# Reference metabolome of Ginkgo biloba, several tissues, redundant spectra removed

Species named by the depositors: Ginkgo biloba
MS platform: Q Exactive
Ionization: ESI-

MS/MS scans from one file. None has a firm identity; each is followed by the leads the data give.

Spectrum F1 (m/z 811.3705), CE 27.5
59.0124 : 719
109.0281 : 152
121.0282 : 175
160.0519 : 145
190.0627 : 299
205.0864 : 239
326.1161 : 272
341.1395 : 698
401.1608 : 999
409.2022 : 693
No confident formula. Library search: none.

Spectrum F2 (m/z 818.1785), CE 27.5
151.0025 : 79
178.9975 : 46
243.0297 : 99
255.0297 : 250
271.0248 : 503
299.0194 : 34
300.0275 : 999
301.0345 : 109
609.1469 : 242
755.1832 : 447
Best ion formula, uncertain: C36H36NO21-. (p = 0.51).
Fragment ions: 243.0297 = C13H7O5- | 300.0275 = C15H8O7-• | 609.1469 = C27H29O16-

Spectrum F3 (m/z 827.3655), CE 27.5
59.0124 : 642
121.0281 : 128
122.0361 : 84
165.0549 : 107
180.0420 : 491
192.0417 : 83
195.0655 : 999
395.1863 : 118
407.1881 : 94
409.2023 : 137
Fragments with one fitting formula: 122.0361 C5H4N3O-. No confident formula. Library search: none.

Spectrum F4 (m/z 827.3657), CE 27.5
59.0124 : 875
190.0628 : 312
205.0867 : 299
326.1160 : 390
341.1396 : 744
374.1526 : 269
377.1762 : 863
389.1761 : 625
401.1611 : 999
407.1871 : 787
No confident formula. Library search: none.

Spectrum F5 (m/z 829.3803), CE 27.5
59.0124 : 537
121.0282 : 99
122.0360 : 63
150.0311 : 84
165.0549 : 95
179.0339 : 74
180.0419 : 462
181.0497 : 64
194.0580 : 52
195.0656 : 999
Fragments with one fitting formula: 150.0311 C6H4N3O2-, 122.0360 C5H4N3O-. No confident formula. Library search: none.

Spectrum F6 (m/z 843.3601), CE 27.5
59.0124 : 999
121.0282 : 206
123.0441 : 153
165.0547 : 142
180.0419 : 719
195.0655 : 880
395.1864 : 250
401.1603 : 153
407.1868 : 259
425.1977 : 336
Best ion formula, uncertain: C48H51N4O10-. (p = 0.51).
Fragment ions: 121.0282 = C5H3N3O-• | 123.0441 = C5H5N3O-• | 165.0547 = C7H7N3O2-• | 180.0419 = C7H6N3O3- | 395.1864 = C24H27O5- | 401.1603 = C22H25O7- | 407.1868 = C25H27O5-

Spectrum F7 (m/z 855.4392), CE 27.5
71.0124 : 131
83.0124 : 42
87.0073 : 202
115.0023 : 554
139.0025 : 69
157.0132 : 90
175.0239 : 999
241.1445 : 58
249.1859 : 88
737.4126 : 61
Composition C43H67O17-; not identified further.

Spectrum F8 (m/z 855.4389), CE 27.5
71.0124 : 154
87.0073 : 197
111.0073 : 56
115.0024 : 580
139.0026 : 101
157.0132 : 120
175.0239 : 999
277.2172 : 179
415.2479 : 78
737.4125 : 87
Composition C43H67O17-; not identified further.

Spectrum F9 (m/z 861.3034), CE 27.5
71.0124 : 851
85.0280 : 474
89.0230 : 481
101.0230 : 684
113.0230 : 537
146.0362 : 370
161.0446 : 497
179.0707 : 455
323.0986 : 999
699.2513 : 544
Losses from the precursor: C6H10O5 to 699.2513. No confident formula. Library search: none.

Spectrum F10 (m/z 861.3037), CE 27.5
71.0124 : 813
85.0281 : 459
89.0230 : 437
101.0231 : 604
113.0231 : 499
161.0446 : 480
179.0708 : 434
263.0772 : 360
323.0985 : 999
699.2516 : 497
Losses from the precursor: C6H10O5 to 699.2516. No confident formula. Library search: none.

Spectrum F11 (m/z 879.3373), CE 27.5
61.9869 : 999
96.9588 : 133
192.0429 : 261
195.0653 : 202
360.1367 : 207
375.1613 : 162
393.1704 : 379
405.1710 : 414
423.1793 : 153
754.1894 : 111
No confident formula. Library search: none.

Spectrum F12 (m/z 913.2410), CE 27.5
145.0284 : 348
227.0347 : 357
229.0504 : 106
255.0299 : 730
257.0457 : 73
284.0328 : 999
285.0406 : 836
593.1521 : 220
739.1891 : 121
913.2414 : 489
C43H45O22-; most likely C43H46O22 as [M-H]-. No structure assigned. (p = 0.89).
Fragment ions: 227.0347 = C13H7O4- | 229.0504 = C13H9O4- | 257.0457 = C14H9O5- | 284.0328 = C15H8O6-• | 285.0406 = C15H9O6- | 593.1521 = C27H29O15- | 739.1891 = C36H35O17- | 913.2414 = precursor

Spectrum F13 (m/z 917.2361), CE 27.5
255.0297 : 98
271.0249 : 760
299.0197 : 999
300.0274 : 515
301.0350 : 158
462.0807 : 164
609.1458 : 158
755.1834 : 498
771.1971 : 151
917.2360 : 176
C42H45O23-; most likely C42H46O23 as [M-H]-. No structure assigned. (p = 0.94).
Candidates for C42H46O23 [M-H]-, with the chance of each: CC1OC(OCC2OC(Oc3c(-c4ccc(O)c(O)c4)oc4cc(O)cc(O)c4c3=O)C(OC3OC(COC(=O)C=Cc4ccc(O)cc4)C(O)C(O)C3O)C(O)C2O)C(O)C(O)C1O, p=10% | CC1OC(OCC2OC(Oc3c(-c4ccc(O)c(O)c4)oc4cc(O)cc(O)c4c3=O)C(OC(=O)C=Cc3ccc(O)cc3)C(OC3OC(CO)C(O)C(O)C3O)C2O)C(O)C(O)C1O, p=6% | none of these, p=84%
Fragment ions: 300.0274 = C15H8O7-• | 301.0350 = C15H9O7- | 462.0807 = C21H18O12-• | 609.1458 = C27H29O16- | 755.1834 = C36H35O18- | 917.2360 = precursor

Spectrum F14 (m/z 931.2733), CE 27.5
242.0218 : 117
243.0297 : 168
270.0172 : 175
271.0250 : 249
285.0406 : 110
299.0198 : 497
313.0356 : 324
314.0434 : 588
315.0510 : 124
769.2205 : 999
Tentatively COc1cc(-c2oc3cc(OC4OC(CO)C(O)C(O)C4O)cc(O)c3c(=O)c2OC2OC(COC3OC(C)C(O)C(O)C3O)C(O)C(O)C2OC2OC(C)C(O)C(O)C2O)ccc1O or a related isomer (C40H52O25, [M-H]-). (p = 0.53).
Candidates for C40H52O25 [M-H]-, with the chance of each: COc1cc(-c2oc3cc(OC4OC(CO)C(O)C(O)C4O)cc(O)c3c(=O)c2OC2OC(COC3OC(C)C(O)C(O)C3O)C(O)C(O)C2OC2OC(C)C(O)C(O)C2O)ccc1O, p=12% | COc1cc(-c2oc3cc(O)cc(O)c3c(=O)c2OC2OC(COC3OC(C)C(O)C(O)C3O)C(O)C(O)C2OC2OC(C)C(O)C(O)C2O)ccc1OC1OC(CO)C(O)C(O)C1O (in silico), p=5% | none of these, p=83%
Fragment ions: 243.0297 = C13H7O5- | 285.0406 = C15H9O6- | 313.0356 = C16H9O7- | 314.0434 = C16H10O7-• | 315.0510 = C16H11O7- | 769.2205 = C34H41O20-

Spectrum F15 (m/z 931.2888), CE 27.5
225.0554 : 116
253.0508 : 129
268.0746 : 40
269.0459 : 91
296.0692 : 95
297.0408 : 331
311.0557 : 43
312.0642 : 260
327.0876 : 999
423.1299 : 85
Best ion formula, uncertain: C44H51O22-. (p = 0.59).
Fragment ions: 225.0554 = C14H9O3- | 253.0508 = C15H9O4- | 269.0459 = C15H9O5- | 297.0408 = C16H9O6- | 311.0557 = C17H11O6- | 312.0642 = C17H12O6-• | 327.0876 = C18H15O6- | 423.1299 = C20H23O10-

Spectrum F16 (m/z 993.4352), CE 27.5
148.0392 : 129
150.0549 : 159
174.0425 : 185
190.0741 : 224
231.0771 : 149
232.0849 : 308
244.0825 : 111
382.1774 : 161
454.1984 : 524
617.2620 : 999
Fragments with one fitting formula: 174.0425 C7H4N5O-. No confident formula. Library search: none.

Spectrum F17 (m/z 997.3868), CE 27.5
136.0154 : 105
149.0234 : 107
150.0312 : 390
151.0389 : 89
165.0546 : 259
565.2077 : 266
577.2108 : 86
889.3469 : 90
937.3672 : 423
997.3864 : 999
Losses from the precursor: C2H4O2 to 937.3672. Fragments with one fitting formula: 150.0312 C6H4N3O2-. No confident formula. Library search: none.
